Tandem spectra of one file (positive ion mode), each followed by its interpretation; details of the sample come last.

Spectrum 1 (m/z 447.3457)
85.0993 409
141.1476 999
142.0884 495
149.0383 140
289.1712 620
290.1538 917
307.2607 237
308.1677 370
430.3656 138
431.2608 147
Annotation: Ion formula probably C28H47O4+. Much of the strong signal is not assigned to this ion. Eluted at 1521 s.

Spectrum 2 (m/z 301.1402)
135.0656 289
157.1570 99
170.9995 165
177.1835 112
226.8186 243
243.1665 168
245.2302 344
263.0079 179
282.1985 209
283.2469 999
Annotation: Composition C16H22NaO4+; not identified further. This ion alone may not settle the call. Much of the strong signal is not assigned to this ion. Eluted at 1626 s.

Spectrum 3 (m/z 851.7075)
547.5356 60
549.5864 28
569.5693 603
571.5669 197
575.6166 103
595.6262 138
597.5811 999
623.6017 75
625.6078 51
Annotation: C53H96NaO6+; most likely C53H96O6 as [M+Na]+. No structure assigned. A better scan would help confirm this. Eluted at 1638 s.
Annotated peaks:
571.5669 C36H75O4+
597.5811 C38H77O4+

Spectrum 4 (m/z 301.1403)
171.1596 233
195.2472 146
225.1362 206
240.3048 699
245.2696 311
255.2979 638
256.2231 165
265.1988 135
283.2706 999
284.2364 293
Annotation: Ion formula probably C16H22NaO4+. A better scan would help confirm this. Much of the strong signal is not assigned to this ion. Eluted at 1593 s.

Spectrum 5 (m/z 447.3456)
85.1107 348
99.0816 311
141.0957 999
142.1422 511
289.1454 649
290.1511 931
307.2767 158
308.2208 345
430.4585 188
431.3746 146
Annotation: Ion formula probably C28H47O4+. Much of the strong signal is not assigned to this ion. Eluted at 1562 s.

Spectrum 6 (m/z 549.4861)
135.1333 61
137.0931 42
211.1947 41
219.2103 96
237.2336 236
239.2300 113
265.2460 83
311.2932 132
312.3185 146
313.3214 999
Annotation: Composition C35H65O4+; not identified further. A better scan would help confirm this. Much of the strong signal is not assigned to this ion. Eluted at 1644 s.

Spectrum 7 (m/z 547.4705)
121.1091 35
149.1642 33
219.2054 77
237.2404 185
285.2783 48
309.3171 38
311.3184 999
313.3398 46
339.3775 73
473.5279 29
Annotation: Composition C35H63O4+; not identified further. A better scan would help confirm this. Eluted at 1613 s.

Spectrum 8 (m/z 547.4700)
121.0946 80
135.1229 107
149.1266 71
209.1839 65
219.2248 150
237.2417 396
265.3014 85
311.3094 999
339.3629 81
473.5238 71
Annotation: Composition C35H63O4+; not identified further. A better scan would help confirm this. Much of the strong signal is not assigned to this ion. Eluted at 1637 s.

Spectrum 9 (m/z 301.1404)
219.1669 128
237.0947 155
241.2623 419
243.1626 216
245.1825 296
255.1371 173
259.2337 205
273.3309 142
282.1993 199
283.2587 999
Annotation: Ion formula probably C16H22NaO4+. A better scan would help confirm this. Much of the strong signal is not assigned to this ion. Eluted at 1571 s.

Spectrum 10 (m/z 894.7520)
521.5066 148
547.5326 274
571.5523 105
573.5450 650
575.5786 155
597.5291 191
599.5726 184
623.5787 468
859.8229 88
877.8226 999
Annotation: Ion formula probably C57H100NO6+. Eluted at 1605 s.

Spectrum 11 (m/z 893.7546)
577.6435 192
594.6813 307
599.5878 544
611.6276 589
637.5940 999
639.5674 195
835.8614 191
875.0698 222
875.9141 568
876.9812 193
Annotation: Ion formula probably C53H101N2O8+. This ion alone may not settle the call. Eluted at 1552 s.

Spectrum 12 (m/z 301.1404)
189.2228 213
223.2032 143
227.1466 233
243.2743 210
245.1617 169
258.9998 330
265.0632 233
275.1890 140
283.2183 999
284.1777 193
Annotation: Composition C16H22NaO4+; not identified further. This ion alone may not settle the call. Much of the strong signal is not assigned to this ion. Eluted at 1528 s.

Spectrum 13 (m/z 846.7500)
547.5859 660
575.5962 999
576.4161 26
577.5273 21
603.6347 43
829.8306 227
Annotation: Composition C53H100NO6+; not identified further. A better scan would help confirm this. Eluted at 1631 s.

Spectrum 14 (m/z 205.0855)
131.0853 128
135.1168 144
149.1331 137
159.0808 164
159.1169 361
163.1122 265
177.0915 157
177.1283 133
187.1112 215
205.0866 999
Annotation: Ion formula probably C12H13O3+. A better scan would help confirm this. Eluted at 1548 s.

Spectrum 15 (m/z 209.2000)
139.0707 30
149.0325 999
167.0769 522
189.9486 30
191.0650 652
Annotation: Reads as siloxane background ion. A better scan would help confirm this. Eluted at 1567 s.

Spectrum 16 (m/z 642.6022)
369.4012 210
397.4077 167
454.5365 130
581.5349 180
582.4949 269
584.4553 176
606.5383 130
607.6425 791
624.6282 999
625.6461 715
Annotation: Ion formula probably C39H80NO5+. Eluted at 1514 s.

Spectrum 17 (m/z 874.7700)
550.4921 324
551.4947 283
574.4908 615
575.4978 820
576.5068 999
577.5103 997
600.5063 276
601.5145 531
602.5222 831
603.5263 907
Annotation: No confident match or formula. Eluted at 1648 s.

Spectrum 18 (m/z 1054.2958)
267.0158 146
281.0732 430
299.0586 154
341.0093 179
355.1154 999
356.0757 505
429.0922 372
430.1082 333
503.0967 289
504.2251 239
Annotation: Reads as siloxane background ion. A better scan would help confirm this. Eluted at 1515 s.

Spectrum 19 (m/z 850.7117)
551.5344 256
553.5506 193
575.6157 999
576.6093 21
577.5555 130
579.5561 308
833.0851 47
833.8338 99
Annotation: Ion formula probably C51H96NO8+. A better scan would help confirm this. Eluted at 1517 s.

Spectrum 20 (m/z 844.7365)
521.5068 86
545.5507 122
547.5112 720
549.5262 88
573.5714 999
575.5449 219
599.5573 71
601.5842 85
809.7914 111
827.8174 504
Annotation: Ion formula probably C53H98NO6+. Eluted at 1618 s.

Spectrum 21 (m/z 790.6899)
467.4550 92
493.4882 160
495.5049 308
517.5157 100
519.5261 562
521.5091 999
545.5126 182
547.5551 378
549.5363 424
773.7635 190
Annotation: Composition C49H92NO6+; not identified further. A better scan would help confirm this. Eluted at 1590 s.

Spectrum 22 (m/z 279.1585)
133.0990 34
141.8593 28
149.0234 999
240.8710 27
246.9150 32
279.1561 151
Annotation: C16H23O4+; most likely C16H22O4 as [M+H]+. No structure assigned. Eluted at 1592 s.
Annotated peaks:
149.0234 C8H5O3+ loss of C8H18O
279.1561 C16H23O4+ precursor
Possible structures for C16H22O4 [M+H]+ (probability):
0.38 Dibutyl phthalate, CCCCOC(=O)c1ccccc1C(=O)OCCCC
0.08 Diisobutyl phthalate, CC(C)COC(=O)c1ccccc1C(=O)OCC(C)C
0.07 Octyl hydrogen phthalate, CCCCCCCCOC(=O)c1ccccc1C(=O)O
0.04 Butyl isobutyl phthalate, CCCCOC(=O)c1ccccc1C(=O)OCC(C)C
0.43 something else

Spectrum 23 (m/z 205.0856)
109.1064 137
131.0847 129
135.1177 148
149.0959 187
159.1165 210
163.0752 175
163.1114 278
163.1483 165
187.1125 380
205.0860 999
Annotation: Ion formula probably C12H13O3+. A better scan would help confirm this. Eluted at 1582 s.

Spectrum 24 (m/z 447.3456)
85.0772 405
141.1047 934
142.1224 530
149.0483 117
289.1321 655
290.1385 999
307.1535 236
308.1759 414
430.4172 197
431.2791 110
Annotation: Ion formula probably C28H47O4+. A better scan would help confirm this. Much of the strong signal is not assigned to this ion. Eluted at 1590 s.

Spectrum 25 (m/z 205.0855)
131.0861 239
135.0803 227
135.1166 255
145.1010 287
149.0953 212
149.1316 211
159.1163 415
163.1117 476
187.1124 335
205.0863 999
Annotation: Ion formula probably C12H13O3+. Eluted at 1611 s.

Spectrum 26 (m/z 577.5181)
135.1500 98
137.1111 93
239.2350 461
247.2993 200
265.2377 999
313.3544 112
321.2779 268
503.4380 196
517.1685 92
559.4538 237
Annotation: Ion formula probably C37H69O4+. Eluted at 1553 s.

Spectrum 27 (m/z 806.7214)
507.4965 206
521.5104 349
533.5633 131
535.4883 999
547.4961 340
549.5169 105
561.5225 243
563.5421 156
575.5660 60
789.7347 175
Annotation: Composition C50H96NO6+; not identified further. A better scan would help confirm this. Eluted at 1618 s.

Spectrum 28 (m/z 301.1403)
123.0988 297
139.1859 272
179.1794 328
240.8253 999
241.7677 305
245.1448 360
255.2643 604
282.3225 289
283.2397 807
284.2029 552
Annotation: Ion formula probably C16H22NaO4+. Much of the strong signal is not assigned to this ion. Eluted at 1548 s.

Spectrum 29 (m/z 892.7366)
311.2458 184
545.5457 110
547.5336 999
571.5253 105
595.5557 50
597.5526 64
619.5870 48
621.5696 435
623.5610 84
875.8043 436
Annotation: Ion formula probably C57H98NO6+. A better scan would help confirm this. Eluted at 1597 s.
Annotated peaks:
571.5253 C42H67+
623.5610 C39H75O5+

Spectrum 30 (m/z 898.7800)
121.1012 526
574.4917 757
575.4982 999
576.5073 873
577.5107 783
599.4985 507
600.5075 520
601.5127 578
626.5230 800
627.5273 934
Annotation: Low-mass fragments fit 121.1012 C9H13+. Eluted at 1628 s.

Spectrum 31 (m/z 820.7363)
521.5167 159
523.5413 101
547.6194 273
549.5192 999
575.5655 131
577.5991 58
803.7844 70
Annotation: Composition C51H98NO6+; not identified further. A better scan would help confirm this. Eluted at 1641 s.

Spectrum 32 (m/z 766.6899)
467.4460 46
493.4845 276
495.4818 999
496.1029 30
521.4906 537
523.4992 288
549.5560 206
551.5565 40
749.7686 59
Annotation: Ion formula probably C47H92NO6+. A better scan would help confirm this. Eluted at 1608 s.

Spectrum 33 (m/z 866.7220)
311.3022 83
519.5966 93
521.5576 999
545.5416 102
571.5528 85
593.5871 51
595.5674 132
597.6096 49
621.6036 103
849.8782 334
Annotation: Ion formula probably C55H96NO6+. Eluted at 1583 s.

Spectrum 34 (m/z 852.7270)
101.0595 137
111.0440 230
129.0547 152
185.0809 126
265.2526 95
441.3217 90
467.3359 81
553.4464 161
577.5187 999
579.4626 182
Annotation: Ion formula probably C51H98NO8+. Eluted at 1549 s.
Annotated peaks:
101.0595 C5H9O2+
111.0440 C6H7O2+
129.0547 C6H9O3+
185.0809 C9H13O4+
265.2526 C18H33O+
441.3217 C25H45O6+
467.3359 C27H47O6+
553.4464 C33H61O6+
577.5187 C37H69O4+
579.4626 C35H63O6+

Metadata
Species: Homo sapiens
Acquired on: LTQ Orbitrap Velos
Sample: material: hepatocarcinoma cell line cells; method: lipidomics LC-MS/MS positive mode, LTQ Orbitrap Velos; time: 0 h; extract: chloroform/methanol lipid phase (MPLEx); treatment: Ebola virus infection
Title: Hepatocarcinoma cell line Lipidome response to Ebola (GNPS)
